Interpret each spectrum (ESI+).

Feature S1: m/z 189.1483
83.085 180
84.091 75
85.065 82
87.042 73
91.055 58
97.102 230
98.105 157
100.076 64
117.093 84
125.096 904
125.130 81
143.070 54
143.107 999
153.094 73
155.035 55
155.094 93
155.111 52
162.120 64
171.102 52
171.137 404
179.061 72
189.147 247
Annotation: C10H21O3+; most likely C10H20O3 as [M+H]+. No structure assigned. A better scan would help confirm this. It comes off at 245 s.
Ranked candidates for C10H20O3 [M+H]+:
- r-ethyl-3-hydroxyoctanoate, CCCCCC(O)CC(=O)OCC, p=0.20
- ethyl 8-hydroxyoctanoate, CCOC(=O)CCCCCCCO, p=0.07
- ethyl 5-hydroxyoctanoate, CCCC(O)CCCC(=O)OCC, p=0.03
- something else, p=0.70
Fragment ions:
- 83.085 C6H11+ loss of C4H10O3
- 85.065 C5H9O+ loss of C5H12O2
- 91.055 C7H7+ loss of C3H14O3
- 125.096 C8H13O+ loss of C2H8O2
- 143.107 C8H15O2+ loss of C2H6O
- 171.137 C10H19O2+ loss of H2O
- 189.147 C10H21O3+ precursor

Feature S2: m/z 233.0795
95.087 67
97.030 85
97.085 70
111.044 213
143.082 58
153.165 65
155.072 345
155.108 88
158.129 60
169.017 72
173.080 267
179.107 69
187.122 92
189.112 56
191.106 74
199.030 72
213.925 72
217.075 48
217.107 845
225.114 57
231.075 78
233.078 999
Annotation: Tentative composition C13H13O4+. This spectrum alone may not be enough to confirm it. It comes off at 247 s.

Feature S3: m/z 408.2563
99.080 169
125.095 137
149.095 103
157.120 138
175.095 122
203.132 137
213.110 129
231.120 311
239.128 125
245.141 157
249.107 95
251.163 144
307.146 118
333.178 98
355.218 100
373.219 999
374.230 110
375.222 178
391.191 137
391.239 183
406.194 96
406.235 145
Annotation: [M+NH4]+ of C20H32F2O5; best candidate, uncertain: Lubiprostone, CCCCC(F)(F)C1(O)CCC2C(CC(=O)C2CCCCCCC(=O)O)O1. A better scan would help confirm this. It comes off at 247 s.
Ranked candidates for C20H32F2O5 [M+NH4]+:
- Lubiprostone, CCCCC(F)(F)C1(O)CCC2C(CC(=O)C2CCCCCCC(=O)O)O1, p=0.55
- CCCCC(F)(F)C(=O)CCC1C(O)CC(=O)C1CCCCCCC(=O)O, p=0.09
- CCCCC(F)(F)C(O)CCC1C(=O)CC(O)C1CC=CCCCC(=O)O, p=0.03
- something else, p=0.33
Fragment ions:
- 99.080 C6H11O+
- 125.095 C8H13O+
- 175.095 C8H15O4+
- 213.110 C12H15F2O+ loss of C8H21NO4
- 231.120 C12H17F2O2+ loss of C8H19NO3
- 239.128 C10H20FO5+ loss of C10H16FN
- 251.163 C12H24FO4+ loss of C8H12FNO
- 373.219 C20H31F2O4+ loss of H2O + NH3

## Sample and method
Organism listed for the study: Homo sapiens
MS platform: maXis
Preparation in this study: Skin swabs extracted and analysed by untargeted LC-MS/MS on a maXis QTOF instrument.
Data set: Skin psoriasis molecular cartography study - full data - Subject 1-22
